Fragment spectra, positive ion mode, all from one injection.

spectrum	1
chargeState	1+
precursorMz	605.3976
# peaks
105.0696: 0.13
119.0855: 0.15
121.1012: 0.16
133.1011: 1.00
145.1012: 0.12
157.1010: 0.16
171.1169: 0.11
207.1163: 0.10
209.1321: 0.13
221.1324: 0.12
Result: Ion formula probably C42H53O3+. Confidence 0.77. Elutes at 1351 s.
Peak formulas, by exact mass: m/z 105.0696 C8H9+ | m/z 119.0855 C9H11+ | m/z 121.1012 C9H13+ | m/z 133.1011 C10H13+ | m/z 145.1012 C11H13+ | m/z 157.1010 C12H13+ | m/z 171.1169 C13H15+ | m/z 207.1163 C16H15+ | m/z 209.1321 C16H17+ | m/z 221.1324 C17H17+

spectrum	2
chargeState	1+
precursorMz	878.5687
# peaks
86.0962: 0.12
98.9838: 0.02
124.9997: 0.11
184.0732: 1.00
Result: Likely the lipid PC 44:12 (C52H80NO8P, [M+H]+). Confidence 0.87. Elutes at 1342 s.
Peak formulas, by exact mass: m/z 86.0962 C5H12N+ | m/z 124.9997 C2H6O4P+ | m/z 184.0732 C5H15NO4P+

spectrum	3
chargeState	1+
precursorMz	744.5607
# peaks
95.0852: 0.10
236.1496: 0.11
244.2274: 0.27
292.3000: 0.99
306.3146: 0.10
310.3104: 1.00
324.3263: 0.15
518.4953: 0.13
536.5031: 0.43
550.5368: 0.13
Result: Ion formula probably C41H78NO10+. Confidence 0.63. Elutes at 1343 s.
Peak formulas, by exact mass: m/z 95.0852 C7H11+ | m/z 236.1496 C10H22NO5+ | m/z 244.2274 C14H30NO2+ | m/z 292.3000 C20H38N+ | m/z 306.3146 C21H40N+ | m/z 310.3104 C20H40NO+ | m/z 324.3263 C21H42NO+ | m/z 536.5031 C34H66NO3+

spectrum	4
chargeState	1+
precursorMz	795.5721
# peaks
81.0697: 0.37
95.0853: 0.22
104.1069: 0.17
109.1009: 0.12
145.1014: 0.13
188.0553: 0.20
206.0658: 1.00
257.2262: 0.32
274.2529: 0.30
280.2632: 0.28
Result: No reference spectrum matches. Formula: undetermined. Low-mass fragments fit 145.1014 C11H13+, 109.1009 C8H13+, 104.1069 C5H14NO+, 95.0853 C7H11+, 81.0697 C6H9+. Commonly read as 104.1069 (choline), though other structures fit. Elutes at 1319 s.

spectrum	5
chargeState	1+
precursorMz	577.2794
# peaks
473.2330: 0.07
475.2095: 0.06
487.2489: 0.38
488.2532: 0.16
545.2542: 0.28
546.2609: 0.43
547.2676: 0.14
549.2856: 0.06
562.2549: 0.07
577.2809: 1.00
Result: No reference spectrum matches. Formula: undetermined. Losses from the precursor: CO to 549.2856, CH2O to 547.2676, CH4O to 545.2542. Elutes at 1338 s.

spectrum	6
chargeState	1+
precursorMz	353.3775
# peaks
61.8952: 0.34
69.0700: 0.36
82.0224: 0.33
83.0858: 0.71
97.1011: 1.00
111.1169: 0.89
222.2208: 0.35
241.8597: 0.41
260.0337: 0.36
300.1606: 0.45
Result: A weak lead: FOH 24:1, C24H48O, [M+H]+. A better scan would help confirm this. Confidence 0.59. Elutes at 1344 s.
Peak formulas, by exact mass: m/z 69.0700 C5H9+ | m/z 83.0858 C6H11+ | m/z 97.1011 C7H13+ | m/z 111.1169 C8H15+

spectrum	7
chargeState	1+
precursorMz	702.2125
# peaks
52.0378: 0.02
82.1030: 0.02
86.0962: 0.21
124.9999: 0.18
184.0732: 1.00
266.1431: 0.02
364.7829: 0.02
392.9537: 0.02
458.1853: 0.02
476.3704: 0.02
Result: Reads as siloxane background ion. A better scan would help confirm this. Confidence 0.93. Elutes at 1336 s.

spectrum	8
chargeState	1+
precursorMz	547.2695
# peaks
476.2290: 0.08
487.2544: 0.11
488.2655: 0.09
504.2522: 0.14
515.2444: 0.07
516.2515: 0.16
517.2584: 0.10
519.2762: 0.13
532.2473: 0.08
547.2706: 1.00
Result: Ion formula probably C34H35N4O3+. Elutes at 1330 s.

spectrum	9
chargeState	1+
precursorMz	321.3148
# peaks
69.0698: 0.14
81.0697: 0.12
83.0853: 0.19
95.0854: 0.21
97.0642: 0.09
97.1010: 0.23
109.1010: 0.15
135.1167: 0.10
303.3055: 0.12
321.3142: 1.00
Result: Ion formula C22H41O+; adduct and structure open. A better scan would help confirm this. Confidence 0.97. Elutes at 1331 s.
Peak formulas, by exact mass: m/z 69.0698 C5H9+ | m/z 81.0697 C6H9+ | m/z 83.0853 C6H11+ | m/z 95.0854 C7H11+ | m/z 97.0642 C6H9O+ | m/z 97.1010 C7H13+ | m/z 109.1010 C8H13+ | m/z 135.1167 C10H15+ | m/z 303.3055 C22H39+ (H2O lost) | m/z 321.3142 C22H41O+ precursor

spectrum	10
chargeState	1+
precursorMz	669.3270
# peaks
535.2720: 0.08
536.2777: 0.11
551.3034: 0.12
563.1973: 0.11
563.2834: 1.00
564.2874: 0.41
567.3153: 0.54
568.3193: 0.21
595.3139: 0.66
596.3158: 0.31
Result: Ion formula C38H45N4O7+; adduct and structure open. A better scan would help confirm this. Elutes at 1315 s.

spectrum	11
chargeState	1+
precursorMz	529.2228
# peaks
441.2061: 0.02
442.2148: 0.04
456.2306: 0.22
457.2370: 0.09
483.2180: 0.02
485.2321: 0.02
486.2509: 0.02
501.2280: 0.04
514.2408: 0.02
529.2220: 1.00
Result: Tentatively Cc1cc(C)c(-c2c3nc(cc4nc(cc5[nH]c(c6c7[nH]c2cc7C(=O)OC6=O)CC5(C)C)C=C4)C=C3)c(C)c1 or a related isomer (C33H28N4O3, [M+H]+). Confidence 0.51. Elutes at 1317 s.
Structure candidates for C33H28N4O3 [M+H]+, most likely first: Cc1cc(C)c(-c2c3nc(cc4nc(cc5[nH]c(c6c7[nH]c2cc7C(=O)OC6=O)CC5(C)C)C=C4)C=C3)c(C)c1 0.30 | C=CC1=C(C)C2=NC1=CC1=NC(=CC3=NC4=C(C(=O)OC(=O)C4=C3C)C3=NC(=C2)C(C)=C3C=CC)C(CC)=C1C (in silico) 0.03 | other 0.67
Peak formulas, by exact mass: m/z 441.2061 C30H25N4+ (C3H4O3 lost) | m/z 456.2306 C31H28N4+• | m/z 457.2370 C31H29N4+ (C2O3 lost) | m/z 483.2180 C32H27N4O+ (CH2O2 lost) | m/z 485.2321 C32H29N4O+ (CO2 lost) | m/z 501.2280 C32H29N4O2+ (CO lost) | m/z 529.2220 C33H29N4O3+ precursor

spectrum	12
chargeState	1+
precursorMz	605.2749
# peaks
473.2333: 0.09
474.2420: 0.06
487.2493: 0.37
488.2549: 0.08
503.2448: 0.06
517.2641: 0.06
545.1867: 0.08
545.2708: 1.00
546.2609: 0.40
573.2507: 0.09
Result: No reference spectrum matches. Tentative formulas, best first: C30H46NaO9S+ (79% of fragment height). Elutes at 1311 s.

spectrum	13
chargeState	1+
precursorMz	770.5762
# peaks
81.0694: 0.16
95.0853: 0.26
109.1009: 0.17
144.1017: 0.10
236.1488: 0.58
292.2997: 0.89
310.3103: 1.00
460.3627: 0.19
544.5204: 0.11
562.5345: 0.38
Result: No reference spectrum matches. Formula: undetermined. Low-mass fragments fit 144.1017 C7H14NO2+, 109.1009 C8H13+, 95.0853 C7H11+, 81.0694 C6H9+. Elutes at 1349 s.

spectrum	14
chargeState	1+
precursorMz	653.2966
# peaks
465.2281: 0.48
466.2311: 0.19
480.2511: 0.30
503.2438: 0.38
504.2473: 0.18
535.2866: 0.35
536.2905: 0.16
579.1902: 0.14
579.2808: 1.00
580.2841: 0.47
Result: Ion formula probably C37H41N4O7+. A better scan would help confirm this. Elutes at 1324 s.

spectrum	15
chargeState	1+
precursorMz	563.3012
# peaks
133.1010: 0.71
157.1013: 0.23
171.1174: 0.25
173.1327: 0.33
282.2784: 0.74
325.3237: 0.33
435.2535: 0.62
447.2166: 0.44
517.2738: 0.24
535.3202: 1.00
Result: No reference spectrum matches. Formula: undetermined. Low-mass fragments fit 173.1327 C13H17+, 157.1013 C12H13+, 133.1010 C10H13+. Elutes at 1353 s.

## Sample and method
Source given for the study: environmental samples
Acquired on: Q Exactive
Preparation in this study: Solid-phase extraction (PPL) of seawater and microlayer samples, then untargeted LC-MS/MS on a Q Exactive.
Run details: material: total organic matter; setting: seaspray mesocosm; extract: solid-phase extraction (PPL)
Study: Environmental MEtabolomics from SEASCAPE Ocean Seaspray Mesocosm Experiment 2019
